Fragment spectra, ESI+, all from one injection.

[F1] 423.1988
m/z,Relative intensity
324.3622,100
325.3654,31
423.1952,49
Tentative composition C20H32NaO8+. This scan alone may not settle the call. Much of the strong signal is not assigned to this ion. It comes off at 335 s.

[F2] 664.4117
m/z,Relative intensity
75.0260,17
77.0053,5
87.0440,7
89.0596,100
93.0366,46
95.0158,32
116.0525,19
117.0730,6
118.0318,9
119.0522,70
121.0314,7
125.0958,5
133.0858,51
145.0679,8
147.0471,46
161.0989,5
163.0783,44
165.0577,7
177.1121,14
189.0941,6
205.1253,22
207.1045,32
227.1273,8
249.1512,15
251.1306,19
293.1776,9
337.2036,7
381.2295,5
Small ions: 133.0858 C6H13O3+, 89.0596 C4H9O2+, 87.0440 C4H7O2+. Possible markers: 133.0858 (polyethylene glycol unit), 89.0596 (polyethylene glycol unit). It comes off at 339 s.

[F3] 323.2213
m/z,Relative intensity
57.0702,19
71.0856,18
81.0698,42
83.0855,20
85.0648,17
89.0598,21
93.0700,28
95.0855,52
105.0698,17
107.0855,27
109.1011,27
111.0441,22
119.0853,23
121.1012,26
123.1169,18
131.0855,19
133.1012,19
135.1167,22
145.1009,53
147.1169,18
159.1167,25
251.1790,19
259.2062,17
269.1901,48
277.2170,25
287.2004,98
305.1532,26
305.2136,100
Composition C19H31O4+; not identified further. (p = 0.99). It comes off at 364 s.
Peak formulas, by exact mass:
  57.0702 C4H9+
  71.0856 C5H11+
  81.0698 C6H9+
  83.0855 C6H11+
  85.0648 C5H9O+
  93.0700 C7H9+
  95.0855 C7H11+
  105.0698 C8H9+
  107.0855 C8H11+
  109.1011 C8H13+
  111.0441 C6H7O2+
  119.0853 C9H11+
  121.1012 C9H13+
  123.1169 C9H15+
  131.0855 C10H11+ loss of C9H20O4
  133.1012 C10H13+ loss of C9H18O4
  135.1167 C10H15+ loss of C9H16O4
  145.1009 C11H13+ loss of C8H18O4
  147.1169 C11H15+ loss of C8H16O4
  159.1167 C12H15+ loss of C7H16O4
  251.1790 C19H23+ loss of H8O4
  259.2062 C18H27O+ loss of CH2O2 + H2O
  269.1901 C19H25O+ loss of 3 H2O
  277.2170 C18H29O2+ loss of CH2O2
  287.2004 C19H27O2+ loss of 2 H2O

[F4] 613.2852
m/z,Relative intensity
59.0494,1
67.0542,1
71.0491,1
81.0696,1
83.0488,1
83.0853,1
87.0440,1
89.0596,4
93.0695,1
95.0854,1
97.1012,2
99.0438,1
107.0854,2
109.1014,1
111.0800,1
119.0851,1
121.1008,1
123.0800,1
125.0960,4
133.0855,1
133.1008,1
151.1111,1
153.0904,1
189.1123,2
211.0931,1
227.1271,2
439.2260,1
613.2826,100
Formula candidates: C30H45O13+, score 0.87. The first would be C30H44O13 as [M+H]+. Under C30H45O13+: fragments: 227.1271 C12H19O4+, 189.1123 C9H17O4+, 153.0904 C9H13O2+, 151.1111 C10H15O+, 133.1008 C10H13+, 133.0855 C6H13O3+, 125.0960 C8H13O+, 123.0800 C8H11O+, 121.1008 C9H13+, 119.0851 C9H11+, 111.0800 C7H11O+, 109.1014 C8H13+, 107.0854 C8H11+, 99.0438 C5H7O2+, 97.1012 C7H13+, 95.0854 C7H11+, 93.0695 C7H9+, 89.0596 C4H9O2+, 87.0440 C4H7O2+, 83.0853 C6H11+, 83.0488 C5H7O+, 81.0696 C6H9+, 71.0491 C4H7O+, 67.0542 C5H7+, 59.0494 C3H7O+. It comes off at 353 s.

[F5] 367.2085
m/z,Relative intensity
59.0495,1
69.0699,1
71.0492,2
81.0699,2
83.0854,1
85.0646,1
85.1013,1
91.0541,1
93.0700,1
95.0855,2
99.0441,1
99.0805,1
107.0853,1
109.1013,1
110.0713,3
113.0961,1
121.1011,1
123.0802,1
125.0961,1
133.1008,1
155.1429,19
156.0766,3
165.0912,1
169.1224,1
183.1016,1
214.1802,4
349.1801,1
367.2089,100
Ion C18H32NaO6+, likely [M+Na]+ of C18H32O6; structure open. This scan alone may not settle the call. (p = 0.75). It comes off at 332 s.
Peak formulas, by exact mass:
  69.0699 C5H9+
  71.0492 C4H7O+
  81.0699 C6H9+
  85.1013 C6H13+
  95.0855 C7H11+
  99.0441 C5H7O2+
  107.0853 C8H11+
  109.1013 C8H13+
  113.0961 C7H13O+
  121.1011 C9H13+
  123.0802 C8H11O+
  133.1008 C10H13+
  155.1429 C10H19O+
  169.1224 C10H17O2+ loss of C8H15NaO4
  367.2089 precursor

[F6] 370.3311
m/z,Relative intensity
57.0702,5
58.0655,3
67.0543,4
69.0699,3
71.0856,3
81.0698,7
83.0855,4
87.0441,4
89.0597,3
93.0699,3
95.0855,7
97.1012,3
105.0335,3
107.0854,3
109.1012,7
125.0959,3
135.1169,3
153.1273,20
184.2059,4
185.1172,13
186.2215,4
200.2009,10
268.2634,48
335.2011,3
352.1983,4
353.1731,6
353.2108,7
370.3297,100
Tentative composition C22H44NO3+. (p = 0.89). It comes off at 358 s.
Peak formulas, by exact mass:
  57.0702 C4H9+
  58.0655 C3H8N+
  67.0543 C5H7+
  69.0699 C5H9+
  71.0856 C5H11+
  81.0698 C6H9+
  83.0855 C6H11+
  87.0441 C4H7O2+
  93.0699 C7H9+
  95.0855 C7H11+
  97.1012 C7H13+
  105.0335 C7H5O+
  107.0854 C8H11+
  109.1012 C8H13+
  125.0959 C8H13O+
  135.1169 C10H15+
  153.1273 C10H17O+
  184.2059 C12H26N+ loss of C10H18O3
  185.1172 C10H17O3+ loss of C12H27N
  186.2215 C12H28N+ loss of C10H16O3
  200.2009 C12H26NO+ loss of C10H18O2
  268.2634 C17H34NO+ loss of C5H10O2
  370.3297 precursor

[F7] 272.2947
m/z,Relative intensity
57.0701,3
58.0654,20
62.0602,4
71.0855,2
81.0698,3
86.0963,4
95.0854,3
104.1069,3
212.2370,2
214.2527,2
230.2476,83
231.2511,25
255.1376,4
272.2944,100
Ion C17H38NO+, likely [M]+ of C17H38NO; structure open. Likely class: Organonitrogen compounds. (p = 0.75). It comes off at 334 s.
Peak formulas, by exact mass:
  58.0654 C3H8N+
  62.0602 C2H8NO+
  86.0963 C5H12N+ loss of C12H26O
  230.2476 C14H32NO+ loss of C3H6
  272.2944 precursor

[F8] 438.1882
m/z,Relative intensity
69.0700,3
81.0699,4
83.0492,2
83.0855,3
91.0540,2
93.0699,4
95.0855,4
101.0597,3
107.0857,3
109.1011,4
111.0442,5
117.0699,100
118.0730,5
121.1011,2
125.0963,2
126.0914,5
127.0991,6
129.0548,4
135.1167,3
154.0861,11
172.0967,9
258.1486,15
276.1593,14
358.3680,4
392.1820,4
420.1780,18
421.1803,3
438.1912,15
Precursor loses H2O to 420.1780. Small ions: 172.0967 C8H14NO3+, 154.0861 C8H12NO2+, 117.0699 C9H9+. Formula candidates: C20H28N3O8+, score 0.18; C23H29NNaO6+, score 0.16. It comes off at 358 s.

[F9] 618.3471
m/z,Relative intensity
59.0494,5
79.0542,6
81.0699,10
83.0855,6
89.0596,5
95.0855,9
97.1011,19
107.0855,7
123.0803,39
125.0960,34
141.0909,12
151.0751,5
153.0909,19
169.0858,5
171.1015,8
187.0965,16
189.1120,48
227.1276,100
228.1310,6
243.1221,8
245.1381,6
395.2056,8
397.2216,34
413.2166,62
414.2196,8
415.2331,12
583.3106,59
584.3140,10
Tentative composition C30H52NO12+. This ion alone may not settle the call. (p = 0.89). It comes off at 339 s.
Peak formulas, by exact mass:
  59.0494 C3H7O+
  79.0542 C6H7+
  81.0699 C6H9+
  83.0855 C6H11+
  89.0596 C4H9O2+
  95.0855 C7H11+
  97.1011 C7H13+
  107.0855 C8H11+
  123.0803 C8H11O+
  125.0960 C8H13O+
  141.0909 C8H13O2+
  151.0751 C9H11O2+
  153.0909 C9H13O2+
  169.0858 C9H13O3+
  171.1015 C9H15O3+
  187.0965 C9H15O4+
  189.1120 C9H17O4+
  227.1276 C12H19O4+
  243.1221 C12H19O5+
  245.1381 C12H21O5+
  395.2056 C21H31O7+
  397.2216 C21H33O7+
  413.2166 C21H33O8+
  415.2331 C21H35O8+
  583.3106 C30H47O11+ loss of H2O + NH3

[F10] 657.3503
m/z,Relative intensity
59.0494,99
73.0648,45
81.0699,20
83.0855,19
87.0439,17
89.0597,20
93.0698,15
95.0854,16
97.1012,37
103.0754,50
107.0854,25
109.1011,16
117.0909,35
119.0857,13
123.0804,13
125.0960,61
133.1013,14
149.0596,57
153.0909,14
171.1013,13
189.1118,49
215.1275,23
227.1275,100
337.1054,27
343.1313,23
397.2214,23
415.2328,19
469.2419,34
Ion C33H53O13+, likely [M+H]+ of C33H52O13; structure open. (p = 0.87). It comes off at 358 s.
Peak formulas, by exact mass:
  59.0494 C3H7O+
  73.0648 C4H9O+
  81.0699 C6H9+
  83.0855 C6H11+
  87.0439 C4H7O2+
  89.0597 C4H9O2+
  93.0698 C7H9+
  95.0854 C7H11+
  97.1012 C7H13+
  103.0754 C5H11O2+
  107.0854 C8H11+
  109.1011 C8H13+
  117.0909 C6H13O2+
  119.0857 C9H11+
  123.0804 C8H11O+
  125.0960 C8H13O+
  133.1013 C10H13+
  149.0596 C9H9O2+
  153.0909 C9H13O2+
  171.1013 C9H15O3+
  189.1118 C9H17O4+
  215.1275 C11H19O4+
  227.1275 C12H19O4+
  397.2214 C21H33O7+
  415.2328 C21H35O8+
  469.2419 C24H37O9+ loss of C9H16O4

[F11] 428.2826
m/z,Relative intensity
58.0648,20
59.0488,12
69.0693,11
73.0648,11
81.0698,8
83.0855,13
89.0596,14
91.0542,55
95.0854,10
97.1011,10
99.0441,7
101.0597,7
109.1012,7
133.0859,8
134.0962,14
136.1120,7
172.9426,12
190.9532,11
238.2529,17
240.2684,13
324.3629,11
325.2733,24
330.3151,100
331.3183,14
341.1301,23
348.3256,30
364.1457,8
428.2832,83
Tentative composition C23H42NO4S+. (p = 0.68). It comes off at 356 s.
Peak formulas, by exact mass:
  58.0648 C3H8N+
  59.0488 C3H7O+
  69.0693 C5H9+
  73.0648 C4H9O+
  81.0698 C6H9+
  83.0855 C6H11+
  91.0542 C7H7+
  95.0854 C7H11+
  97.1011 C7H13+
  99.0441 C5H7O2+
  101.0597 C5H9O2+
  109.1012 C8H13+
  134.0962 C9H12N+
  136.1120 C9H14N+
  238.2529 C16H32N+ loss of C7H10O4S
  240.2684 C16H34N+ loss of C7H8O4S
  325.2733 C20H37O3+ loss of C3H5NOS
  330.3151 C23H40N+ loss of H2O4S
  348.3256 C23H42NO+ loss of SO3
  428.2832 precursor

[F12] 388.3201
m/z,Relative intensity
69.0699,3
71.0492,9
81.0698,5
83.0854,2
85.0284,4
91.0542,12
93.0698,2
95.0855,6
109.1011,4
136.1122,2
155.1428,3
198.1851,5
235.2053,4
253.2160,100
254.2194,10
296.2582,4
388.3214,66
Ion C25H42NO2+, likely [M]+ of C25H42NO2; structure open. Likely class: Benzene and substituted derivatives. (p = 0.83). It comes off at 358 s.
Peak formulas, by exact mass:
  71.0492 C4H7O+
  81.0698 C6H9+
  85.0284 C4H5O2+
  91.0542 C7H7+
  95.0855 C7H11+
  109.1011 C8H13+
  198.1851 C12H24NO+ loss of C13H18O
  253.2160 C16H29O2+ loss of C9H13N
  296.2582 C18H34NO2+ loss of C7H8
  388.3214 precursor

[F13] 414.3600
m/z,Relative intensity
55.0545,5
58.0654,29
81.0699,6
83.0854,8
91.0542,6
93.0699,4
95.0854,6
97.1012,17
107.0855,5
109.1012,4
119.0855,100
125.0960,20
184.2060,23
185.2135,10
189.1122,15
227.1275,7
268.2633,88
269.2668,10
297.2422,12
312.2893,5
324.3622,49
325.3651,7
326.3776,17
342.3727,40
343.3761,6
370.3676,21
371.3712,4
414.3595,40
Small ions: 125.0960 C8H13O+, 119.0855 C9H11+, 107.0855 C8H11+, 97.1012 C7H13+, 95.0854 C7H11+, 91.0542 C7H7+, 83.0854 C6H11+, 81.0699 C6H9+, 58.0654 C3H8N+, 55.0545 C4H7+. It comes off at 339 s.

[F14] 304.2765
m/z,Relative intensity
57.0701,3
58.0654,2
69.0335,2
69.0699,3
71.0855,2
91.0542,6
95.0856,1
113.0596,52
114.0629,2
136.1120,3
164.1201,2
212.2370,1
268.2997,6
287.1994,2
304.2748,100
Precursor loses HCl to 268.2997. Small ions: 136.1120 C9H14N+, 91.0542 C7H7+, 69.0699 C5H9+, 57.0701 C4H9+. It comes off at 362 s.

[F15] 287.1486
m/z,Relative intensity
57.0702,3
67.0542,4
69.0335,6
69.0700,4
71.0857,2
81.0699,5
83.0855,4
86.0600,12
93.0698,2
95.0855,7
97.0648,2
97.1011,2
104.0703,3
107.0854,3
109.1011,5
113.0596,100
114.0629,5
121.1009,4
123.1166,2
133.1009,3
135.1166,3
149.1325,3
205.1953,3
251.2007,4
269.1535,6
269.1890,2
Tentatively C=C(C)C(=O)OCCOCCOCCOC(=O)C(=C)C (C14H22O6, [M+H]+). (p = 0.64). It comes off at 366 s.
Peak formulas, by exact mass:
  69.0335 C4H5O+
  81.0699 C6H9+
  95.0855 C7H11+ loss of C7H12O6
  109.1011 C8H13+ loss of C6H10O6
  113.0596 C6H9O2+ loss of C8H14O4
Structure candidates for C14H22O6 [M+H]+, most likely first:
  C=C(C)C(=O)OCCOCCOCCOC(=O)C(=C)C: 64%
  something else: 36%

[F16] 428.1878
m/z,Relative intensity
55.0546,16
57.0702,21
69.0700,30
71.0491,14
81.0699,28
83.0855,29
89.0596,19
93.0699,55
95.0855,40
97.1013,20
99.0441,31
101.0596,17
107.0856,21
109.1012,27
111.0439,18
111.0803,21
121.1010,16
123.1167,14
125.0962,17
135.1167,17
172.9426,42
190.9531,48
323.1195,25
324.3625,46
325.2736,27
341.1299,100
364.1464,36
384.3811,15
Small ions: 135.1167 C10H15+, 125.0962 C8H13O+, 123.1167 C9H15+, 121.1010 C9H13+, 111.0803 C7H11O+, 111.0439 C6H7O2+, 109.1012 C8H13+, 107.0856 C8H11+, 101.0596 C5H9O2+, 99.0441 C5H7O2+, 97.1013 C7H13+, 95.0855 C7H11+, 93.0699 C7H9+, 89.0596 C4H9O2+, 83.0855 C6H11+, 81.0699 C6H9+, 71.0491 C4H7O+, 69.0700 C5H9+, 57.0702 C4H9+, 55.0546 C4H7+. Possible markers: 89.0596 (polyethylene glycol unit). It comes off at 365 s.

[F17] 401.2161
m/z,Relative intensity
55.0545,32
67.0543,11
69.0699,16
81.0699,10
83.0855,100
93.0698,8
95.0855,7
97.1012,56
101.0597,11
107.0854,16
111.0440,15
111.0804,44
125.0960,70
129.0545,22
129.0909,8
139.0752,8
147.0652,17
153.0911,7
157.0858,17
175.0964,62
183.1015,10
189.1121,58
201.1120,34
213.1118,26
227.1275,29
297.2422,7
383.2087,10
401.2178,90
Tentative composition C20H33O8+. (p = 0.70). It comes off at 336 s.
Peak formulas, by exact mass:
  55.0545 C4H7+
  67.0543 C5H7+
  69.0699 C5H9+
  81.0699 C6H9+
  83.0855 C6H11+
  93.0698 C7H9+
  95.0855 C7H11+
  97.1012 C7H13+
  101.0597 C5H9O2+
  107.0854 C8H11+
  111.0440 C6H7O2+
  111.0804 C7H11O+
  125.0960 C8H13O+
  129.0545 C6H9O3+
  129.0909 C7H13O2+
  139.0752 C8H11O2+
  147.0652 C6H11O4+
  153.0911 C9H13O2+
  157.0858 C8H13O3+
  175.0964 C8H15O4+
  183.1015 C10H15O3+
  189.1121 C9H17O4+
  201.1120 C10H17O4+
  213.1118 C11H17O4+ loss of C9H16O4
  227.1275 C12H19O4+ loss of C8H14O4
  401.2178 precursor

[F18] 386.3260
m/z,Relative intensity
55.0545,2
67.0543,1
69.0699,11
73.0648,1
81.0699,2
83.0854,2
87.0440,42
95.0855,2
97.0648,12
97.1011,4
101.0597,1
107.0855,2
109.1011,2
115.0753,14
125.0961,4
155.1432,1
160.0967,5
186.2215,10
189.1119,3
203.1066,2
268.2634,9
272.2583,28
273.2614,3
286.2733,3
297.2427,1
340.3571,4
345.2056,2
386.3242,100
Tentative composition C22H44NO4+. (p = 0.76). It comes off at 335 s.
Peak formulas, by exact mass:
  55.0545 C4H7+
  69.0699 C5H9+
  81.0699 C6H9+
  83.0854 C6H11+
  87.0440 C4H7O2+
  95.0855 C7H11+
  97.0648 C6H9O+
  97.1011 C7H13+
  107.0855 C8H11+
  115.0753 C6H11O2+
  125.0961 C8H13O+
  160.0967 C7H14NO3+
  186.2215 C12H28N+
  189.1119 C9H17O4+ loss of C13H27N
  268.2634 C17H34NO+ loss of C5H10O3
  272.2583 C16H34NO2+ loss of C6H10O2
  286.2733 C17H36NO2+ loss of C5H8O2
  386.3242 precursor

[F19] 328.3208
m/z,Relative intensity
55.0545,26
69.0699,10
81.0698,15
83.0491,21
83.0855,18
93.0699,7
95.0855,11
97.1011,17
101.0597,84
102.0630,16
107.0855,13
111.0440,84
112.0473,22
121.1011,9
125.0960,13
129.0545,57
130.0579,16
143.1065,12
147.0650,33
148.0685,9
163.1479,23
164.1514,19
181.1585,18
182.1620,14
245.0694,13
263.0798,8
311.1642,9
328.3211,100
Tentative composition C20H42NO2+. It comes off at 341 s.

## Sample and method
Source given for the study: built environment
Acquired on: Q Exactive
Method: C18 positive ESI Q Exactive Plus
Surface location: water_fountain
Material: plastic surface swab
Setting: research building
Extract: 50% ethanol
Title: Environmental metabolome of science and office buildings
